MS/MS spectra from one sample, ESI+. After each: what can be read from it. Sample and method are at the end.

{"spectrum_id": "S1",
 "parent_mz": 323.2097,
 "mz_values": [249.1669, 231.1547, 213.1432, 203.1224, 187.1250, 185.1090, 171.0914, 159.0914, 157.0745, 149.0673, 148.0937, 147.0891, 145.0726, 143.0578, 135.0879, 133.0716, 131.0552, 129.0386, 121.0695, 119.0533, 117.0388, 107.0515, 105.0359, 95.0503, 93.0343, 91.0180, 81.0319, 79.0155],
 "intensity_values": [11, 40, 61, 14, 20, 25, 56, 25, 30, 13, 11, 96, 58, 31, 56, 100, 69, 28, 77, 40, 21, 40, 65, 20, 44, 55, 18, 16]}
Low-mass fragments fit 171.0914 C11H11N2+, 159.0914 C10H11N2+. tR 3.1 min.

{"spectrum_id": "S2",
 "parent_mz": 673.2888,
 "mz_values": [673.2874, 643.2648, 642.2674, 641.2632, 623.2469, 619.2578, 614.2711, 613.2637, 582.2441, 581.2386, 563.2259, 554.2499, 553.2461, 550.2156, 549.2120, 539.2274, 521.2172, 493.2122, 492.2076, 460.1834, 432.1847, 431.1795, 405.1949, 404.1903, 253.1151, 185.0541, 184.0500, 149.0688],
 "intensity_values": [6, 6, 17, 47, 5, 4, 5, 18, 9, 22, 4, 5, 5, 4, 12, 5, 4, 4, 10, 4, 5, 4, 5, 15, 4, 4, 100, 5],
 "label": ["C36H41N4O9+ (precursor)", "", "", "", "", "", "", "C34H37N4O7+", "", "C33H33N4O6+", "", "C29H36N3O8+", "", "", "C31H33O9+", "", "", "", "C34H26N3O+", "", "", "C34H23+", "", "", "", "", "", ""]}
Likely formula C36H40N4O9 ([M+H]+, ion C36H41N4O9+). tR 3.6 min.

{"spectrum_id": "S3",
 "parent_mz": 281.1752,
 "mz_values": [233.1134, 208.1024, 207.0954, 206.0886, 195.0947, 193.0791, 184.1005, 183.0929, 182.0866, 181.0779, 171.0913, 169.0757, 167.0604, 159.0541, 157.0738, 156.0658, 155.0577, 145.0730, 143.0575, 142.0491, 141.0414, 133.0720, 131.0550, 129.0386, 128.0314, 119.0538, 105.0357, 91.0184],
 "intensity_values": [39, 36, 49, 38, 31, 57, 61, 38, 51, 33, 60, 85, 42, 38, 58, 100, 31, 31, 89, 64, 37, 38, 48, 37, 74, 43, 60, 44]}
Low-mass fragments fit 171.0913 C11H11N2+. tR 3.4 min.

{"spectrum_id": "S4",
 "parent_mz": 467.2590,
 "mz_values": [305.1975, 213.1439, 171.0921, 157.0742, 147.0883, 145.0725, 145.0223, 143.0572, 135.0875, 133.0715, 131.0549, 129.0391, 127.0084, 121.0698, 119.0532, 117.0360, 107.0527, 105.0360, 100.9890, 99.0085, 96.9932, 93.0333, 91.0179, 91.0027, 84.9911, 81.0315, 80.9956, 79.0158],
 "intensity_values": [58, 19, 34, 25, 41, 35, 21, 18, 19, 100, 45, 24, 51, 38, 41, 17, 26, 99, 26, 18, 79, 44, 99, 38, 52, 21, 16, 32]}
Low-mass fragments fit 171.0921 C11H11N2+, 93.0333 C6H5O+. tR 3.1 min.

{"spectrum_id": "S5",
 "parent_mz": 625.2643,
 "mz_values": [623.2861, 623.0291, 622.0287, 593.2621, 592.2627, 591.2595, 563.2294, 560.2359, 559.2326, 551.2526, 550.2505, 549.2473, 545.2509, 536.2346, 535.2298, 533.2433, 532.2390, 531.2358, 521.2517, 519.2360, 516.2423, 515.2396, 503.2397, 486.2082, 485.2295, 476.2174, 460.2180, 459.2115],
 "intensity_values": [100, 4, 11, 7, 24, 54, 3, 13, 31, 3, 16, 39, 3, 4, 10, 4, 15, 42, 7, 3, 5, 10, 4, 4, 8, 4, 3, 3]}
Ion formula probably C35H37N4O7+. This scan alone may not settle the call. tR 4.0 min.

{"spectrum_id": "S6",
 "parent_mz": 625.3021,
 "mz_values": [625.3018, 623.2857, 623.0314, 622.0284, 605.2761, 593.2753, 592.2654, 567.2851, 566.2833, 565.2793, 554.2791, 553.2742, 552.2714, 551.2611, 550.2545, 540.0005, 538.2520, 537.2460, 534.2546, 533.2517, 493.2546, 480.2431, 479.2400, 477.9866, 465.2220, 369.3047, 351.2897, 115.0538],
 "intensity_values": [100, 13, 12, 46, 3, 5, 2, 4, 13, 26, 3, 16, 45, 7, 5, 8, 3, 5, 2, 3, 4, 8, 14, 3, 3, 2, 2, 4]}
Ion formula probably C36H41N4O6+. This scan alone may not settle the call. tR 3.9 min.

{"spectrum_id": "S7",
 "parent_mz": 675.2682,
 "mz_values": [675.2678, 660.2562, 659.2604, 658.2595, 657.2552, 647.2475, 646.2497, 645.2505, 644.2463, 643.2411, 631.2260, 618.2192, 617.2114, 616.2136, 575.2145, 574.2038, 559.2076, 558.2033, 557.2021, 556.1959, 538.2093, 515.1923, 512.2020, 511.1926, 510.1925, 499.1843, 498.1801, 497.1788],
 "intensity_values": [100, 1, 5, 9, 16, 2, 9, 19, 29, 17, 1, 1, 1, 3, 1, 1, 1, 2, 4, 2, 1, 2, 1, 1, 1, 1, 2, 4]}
Losses from the precursor: H2O to 657.2552, CH4O to 643.2411. tR 3.0 min.

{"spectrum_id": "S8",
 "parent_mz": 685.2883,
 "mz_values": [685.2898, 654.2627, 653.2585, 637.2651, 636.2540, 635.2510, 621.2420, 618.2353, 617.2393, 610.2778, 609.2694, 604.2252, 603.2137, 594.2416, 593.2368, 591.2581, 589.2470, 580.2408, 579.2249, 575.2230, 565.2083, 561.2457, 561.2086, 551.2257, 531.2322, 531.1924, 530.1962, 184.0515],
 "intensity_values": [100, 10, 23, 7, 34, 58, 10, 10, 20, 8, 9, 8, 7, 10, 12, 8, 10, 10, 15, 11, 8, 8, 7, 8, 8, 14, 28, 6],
 "label": ["C37H41N4O9+ (precursor)", "", "C36H37N4O8+", "C36H37N4O7+", "", "C36H35N4O7+", "", "", "C36H33N4O6+", "", "C35H37N4O6+", "", "C36H31N2O7+", "", "C31H35N3O9+•", "C34H39O9+", "", "C31H36N2O9+•", "C33H31N4O6+", "", "C32H29N4O6+", "C31H35N3O7+•", "C30H31N3O8+•", "", "C27H35N2O9+", "", "C34H28NO5+", ""]}
Likely formula C37H40N4O9 ([M+H]+, ion C37H41N4O9+). tR 3.7 min.

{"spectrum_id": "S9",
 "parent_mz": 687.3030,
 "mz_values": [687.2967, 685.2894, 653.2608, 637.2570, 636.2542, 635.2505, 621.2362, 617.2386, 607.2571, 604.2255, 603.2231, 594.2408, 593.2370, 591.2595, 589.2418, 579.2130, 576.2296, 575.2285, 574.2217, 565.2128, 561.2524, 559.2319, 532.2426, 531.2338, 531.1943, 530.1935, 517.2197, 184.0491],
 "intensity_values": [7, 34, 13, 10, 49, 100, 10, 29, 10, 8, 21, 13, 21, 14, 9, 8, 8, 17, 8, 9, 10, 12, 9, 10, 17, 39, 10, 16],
 "label": ["", "", "C36H37N4O8+", "", "", "C36H35N4O7+", "", "C36H33N4O6+", "", "", "C35H31N4O6+", "", "C31H35N3O9+•", "", "", "C34H31N2O7+", "", "", "C36H32NO6+", "", "", "C33H35O8+", "C30H34N3O6+", "C27H35N2O9+", "", "", "C26H33N2O9+", ""]}
Ion formula probably C37H43N4O9+. This scan alone may not settle the call. tR 3.7 min.

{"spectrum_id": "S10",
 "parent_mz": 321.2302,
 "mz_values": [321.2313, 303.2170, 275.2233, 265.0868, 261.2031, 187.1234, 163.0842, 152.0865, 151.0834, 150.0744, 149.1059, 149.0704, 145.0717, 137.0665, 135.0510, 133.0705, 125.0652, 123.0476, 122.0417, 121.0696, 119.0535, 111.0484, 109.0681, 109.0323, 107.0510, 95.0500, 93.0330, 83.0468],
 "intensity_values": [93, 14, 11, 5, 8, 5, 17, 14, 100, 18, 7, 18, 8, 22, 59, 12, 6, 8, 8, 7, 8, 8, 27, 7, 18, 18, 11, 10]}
Losses from the precursor: CH2O2 to 275.2233. Low-mass fragments fit 93.0330 C6H5O+. tR 3.5 min.

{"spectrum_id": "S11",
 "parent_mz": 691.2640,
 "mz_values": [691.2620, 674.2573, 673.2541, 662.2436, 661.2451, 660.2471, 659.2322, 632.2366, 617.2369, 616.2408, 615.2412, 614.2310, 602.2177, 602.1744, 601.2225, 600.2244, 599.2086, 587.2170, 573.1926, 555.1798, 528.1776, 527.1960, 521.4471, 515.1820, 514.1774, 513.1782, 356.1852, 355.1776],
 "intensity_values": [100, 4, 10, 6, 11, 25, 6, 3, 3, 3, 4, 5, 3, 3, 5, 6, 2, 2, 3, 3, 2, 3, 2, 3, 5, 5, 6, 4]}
Candidate ion formulas, none certain: C40H39N2O9+ 0.16. tR 2.9 min.

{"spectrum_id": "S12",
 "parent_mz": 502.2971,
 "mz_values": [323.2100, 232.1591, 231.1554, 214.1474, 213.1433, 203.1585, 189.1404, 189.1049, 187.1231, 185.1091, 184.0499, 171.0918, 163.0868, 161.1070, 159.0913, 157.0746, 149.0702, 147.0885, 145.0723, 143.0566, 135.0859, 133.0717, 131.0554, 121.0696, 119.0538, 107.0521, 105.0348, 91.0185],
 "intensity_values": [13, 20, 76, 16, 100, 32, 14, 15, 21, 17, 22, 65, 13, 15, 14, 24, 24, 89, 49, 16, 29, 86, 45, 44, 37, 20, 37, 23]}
Low-mass fragments fit 171.0918 C11H11N2+, 161.1070 C10H13N2+, 159.0913 C10H11N2+. tR 3.1 min.

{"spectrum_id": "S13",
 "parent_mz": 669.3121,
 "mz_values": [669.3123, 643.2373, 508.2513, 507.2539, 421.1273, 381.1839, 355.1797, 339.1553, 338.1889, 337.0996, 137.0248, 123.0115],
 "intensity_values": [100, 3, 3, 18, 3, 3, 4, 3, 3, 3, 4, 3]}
Ion formula probably C31H50NaO14+. This scan alone may not settle the call. tR 3.0 min.

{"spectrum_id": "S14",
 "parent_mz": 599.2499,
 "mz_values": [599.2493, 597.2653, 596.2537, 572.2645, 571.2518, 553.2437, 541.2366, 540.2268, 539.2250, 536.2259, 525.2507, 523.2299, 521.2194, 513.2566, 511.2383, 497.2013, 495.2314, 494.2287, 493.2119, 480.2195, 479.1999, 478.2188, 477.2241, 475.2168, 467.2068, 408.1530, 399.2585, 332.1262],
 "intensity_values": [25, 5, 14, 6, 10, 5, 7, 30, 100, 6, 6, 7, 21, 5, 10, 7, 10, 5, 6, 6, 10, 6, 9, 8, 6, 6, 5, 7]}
Ion formula probably C32H39O11+. tR 3.7 min.

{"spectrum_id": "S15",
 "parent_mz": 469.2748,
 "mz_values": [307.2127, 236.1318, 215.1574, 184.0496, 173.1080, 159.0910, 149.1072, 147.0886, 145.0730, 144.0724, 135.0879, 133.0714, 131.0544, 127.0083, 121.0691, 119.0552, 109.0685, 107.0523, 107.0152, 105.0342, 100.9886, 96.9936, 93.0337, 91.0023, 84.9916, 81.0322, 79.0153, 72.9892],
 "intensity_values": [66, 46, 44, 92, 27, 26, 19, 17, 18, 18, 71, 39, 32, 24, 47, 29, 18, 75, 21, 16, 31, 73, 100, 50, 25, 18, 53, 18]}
Low-mass fragments fit 149.1072 C9H13N2+, 93.0337 C6H5O+. tR 3.2 min.

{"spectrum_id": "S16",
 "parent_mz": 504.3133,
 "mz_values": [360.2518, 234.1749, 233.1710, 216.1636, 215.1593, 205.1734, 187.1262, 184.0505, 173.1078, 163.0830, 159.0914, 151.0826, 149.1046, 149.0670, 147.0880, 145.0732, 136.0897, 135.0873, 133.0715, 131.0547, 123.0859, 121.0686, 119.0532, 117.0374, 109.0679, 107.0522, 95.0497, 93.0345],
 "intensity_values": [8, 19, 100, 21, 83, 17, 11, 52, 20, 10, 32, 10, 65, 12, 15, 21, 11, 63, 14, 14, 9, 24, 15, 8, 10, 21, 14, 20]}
Low-mass fragments fit 173.1078 C11H13N2+, 159.0914 C10H11N2+. tR 3.2 min.

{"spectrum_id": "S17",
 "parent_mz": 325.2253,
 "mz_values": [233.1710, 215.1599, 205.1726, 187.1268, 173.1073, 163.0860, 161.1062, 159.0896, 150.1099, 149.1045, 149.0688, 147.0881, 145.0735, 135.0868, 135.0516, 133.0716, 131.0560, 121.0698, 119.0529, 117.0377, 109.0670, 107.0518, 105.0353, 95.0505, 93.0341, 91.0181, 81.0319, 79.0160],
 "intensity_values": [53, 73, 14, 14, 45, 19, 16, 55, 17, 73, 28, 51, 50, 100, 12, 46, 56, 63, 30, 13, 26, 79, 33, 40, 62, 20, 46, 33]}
Low-mass fragments fit 173.1073 C11H13N2+. tR 3.2 min.

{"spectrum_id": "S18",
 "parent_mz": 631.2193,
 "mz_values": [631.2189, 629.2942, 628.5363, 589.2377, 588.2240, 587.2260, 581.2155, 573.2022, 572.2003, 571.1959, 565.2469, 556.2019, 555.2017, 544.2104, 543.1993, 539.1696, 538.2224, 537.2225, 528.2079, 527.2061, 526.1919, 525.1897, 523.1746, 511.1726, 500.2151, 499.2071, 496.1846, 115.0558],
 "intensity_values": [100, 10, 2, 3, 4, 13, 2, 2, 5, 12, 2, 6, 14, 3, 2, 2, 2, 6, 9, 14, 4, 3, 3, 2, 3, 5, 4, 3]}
Likely formula C36H30N4O7 ([M+H]+, ion C36H31N4O7+). tR 3.9 min.

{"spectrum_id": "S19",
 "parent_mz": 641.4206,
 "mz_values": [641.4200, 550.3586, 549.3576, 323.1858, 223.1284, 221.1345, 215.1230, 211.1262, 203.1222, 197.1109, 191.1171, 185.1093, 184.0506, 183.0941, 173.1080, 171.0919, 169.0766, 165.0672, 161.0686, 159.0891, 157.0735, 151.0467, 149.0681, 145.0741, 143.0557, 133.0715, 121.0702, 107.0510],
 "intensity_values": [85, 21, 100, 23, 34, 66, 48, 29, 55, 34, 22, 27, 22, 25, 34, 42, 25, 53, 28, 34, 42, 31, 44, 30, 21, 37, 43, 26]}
Low-mass fragments fit 171.0919 C11H11N2+, 169.0766 C11H9N2+. tR 3.3 min.

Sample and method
Sample origin: Pseudo-nitzschia multistriata
Mass spectrometer: impact HD
Material: cells (endometabolome)
Dataset: Pseudo-nitzschia multistriata
MassIVE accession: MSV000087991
